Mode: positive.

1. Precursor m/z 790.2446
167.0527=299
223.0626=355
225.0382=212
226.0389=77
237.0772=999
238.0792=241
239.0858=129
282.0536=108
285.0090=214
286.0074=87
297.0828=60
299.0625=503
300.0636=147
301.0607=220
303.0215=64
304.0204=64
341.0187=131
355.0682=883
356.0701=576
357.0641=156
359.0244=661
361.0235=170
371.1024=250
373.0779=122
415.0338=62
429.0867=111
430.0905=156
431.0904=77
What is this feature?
Reads as siloxane background ion. (p = 0.95). It comes off at 733 s.

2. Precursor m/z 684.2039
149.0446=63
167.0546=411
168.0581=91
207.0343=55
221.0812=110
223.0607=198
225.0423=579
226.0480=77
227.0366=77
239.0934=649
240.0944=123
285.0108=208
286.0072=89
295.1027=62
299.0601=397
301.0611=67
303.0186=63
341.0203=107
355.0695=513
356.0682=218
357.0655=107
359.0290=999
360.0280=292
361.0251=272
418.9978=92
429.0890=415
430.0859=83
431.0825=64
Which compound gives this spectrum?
Reads as siloxane background ion. (p = 0.95). It comes off at 694 s.

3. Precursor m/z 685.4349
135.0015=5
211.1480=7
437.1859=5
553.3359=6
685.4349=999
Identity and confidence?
[M+Na]+ of C42H63O4P, probably Tris(2,4-di-tert-butylphenyl)phosphate, CC(C)(C)c1ccc(OP(=O)(Oc2ccc(C(C)(C)C)cc2C(C)(C)C)Oc2ccc(C(C)(C)C)cc2C(C)(C)C)c(C(C)(C)C)c1. Class: Organic phosphoric acids and derivatives. This ion alone may not settle the call. (p = 0.78). It comes off at 674 s.
Assigned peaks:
- 211.1480 C16H19+
- 685.4349 C42H63NaO4P+ precursor

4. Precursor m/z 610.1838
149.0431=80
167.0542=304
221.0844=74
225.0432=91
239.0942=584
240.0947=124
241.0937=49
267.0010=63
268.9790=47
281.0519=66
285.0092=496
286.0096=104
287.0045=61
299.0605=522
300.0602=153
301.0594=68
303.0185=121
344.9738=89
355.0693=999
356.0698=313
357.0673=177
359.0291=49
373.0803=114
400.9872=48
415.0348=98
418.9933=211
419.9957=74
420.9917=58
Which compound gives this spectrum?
Reads as siloxane background ion. (p = 0.95). It comes off at 609 s.

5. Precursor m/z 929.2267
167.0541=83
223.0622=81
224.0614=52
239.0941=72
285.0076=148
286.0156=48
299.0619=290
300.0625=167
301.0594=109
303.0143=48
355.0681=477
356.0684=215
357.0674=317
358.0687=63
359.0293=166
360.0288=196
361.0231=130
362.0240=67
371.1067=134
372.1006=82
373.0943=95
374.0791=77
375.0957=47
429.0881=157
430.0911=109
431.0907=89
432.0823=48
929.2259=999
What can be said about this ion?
Reads as siloxane background ion. (p = 0.95). It comes off at 749 s.

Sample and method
Acquired on: maXis
Run type: blank
Method: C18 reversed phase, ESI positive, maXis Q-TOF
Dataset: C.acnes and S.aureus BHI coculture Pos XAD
